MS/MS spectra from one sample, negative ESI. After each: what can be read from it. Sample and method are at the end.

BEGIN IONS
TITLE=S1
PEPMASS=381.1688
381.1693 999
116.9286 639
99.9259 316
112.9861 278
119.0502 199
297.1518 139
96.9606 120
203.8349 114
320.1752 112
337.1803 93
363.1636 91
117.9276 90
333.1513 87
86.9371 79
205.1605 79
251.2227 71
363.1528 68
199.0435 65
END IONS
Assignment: Mass differences fit CO2 to 337.1803. No confident formula. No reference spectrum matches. tR 610 s. CE 15.

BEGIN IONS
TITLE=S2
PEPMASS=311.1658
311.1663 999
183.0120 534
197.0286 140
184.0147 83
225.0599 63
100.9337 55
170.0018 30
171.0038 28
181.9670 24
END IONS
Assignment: C17H27O3S-; most likely C17H28O3S as [M-H]-. No structure assigned. Class: Benzene and substituted derivatives. A better scan would help confirm this. Confidence 0.92. tR 711 s. CE 15.
Chance of each structure for C17H28O3S [M-H]-: 4-undecan-3-ylbenzenesulfonic acid, CCCCCCCCC(CC)c1ccc(S(=O)(=O)O)cc1 0.12; 4-undecan-6-ylbenzenesulfonic acid, CCCCCC(CCCCC)c1ccc(S(=O)(=O)O)cc1 0.10; C11-LAS, CCCCCCC(CCCC)c1ccc(S(=O)(=O)O)cc1 0.06; 4-undecan-2-ylbenzenesulfonic acid, CCCCCCCCCC(C)c1ccc(S(=O)(=O)O)cc1 0.06; not listed 0.66
Peak assignments: 311.1663: C17H27O3S- precursor; 225.0599: C11H13O3S- (C6H14 lost); 197.0286: C9H9O3S- (C8H18 lost); 183.0120: C8H7O3S- (C9H20 lost)

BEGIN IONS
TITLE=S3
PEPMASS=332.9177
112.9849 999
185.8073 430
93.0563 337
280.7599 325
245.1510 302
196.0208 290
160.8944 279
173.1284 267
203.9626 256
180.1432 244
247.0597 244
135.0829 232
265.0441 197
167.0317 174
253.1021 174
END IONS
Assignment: No confident formula. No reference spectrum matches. tR 746 s. CE 15.

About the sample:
Mass spectrometer: Waters SYNAPT G2-S
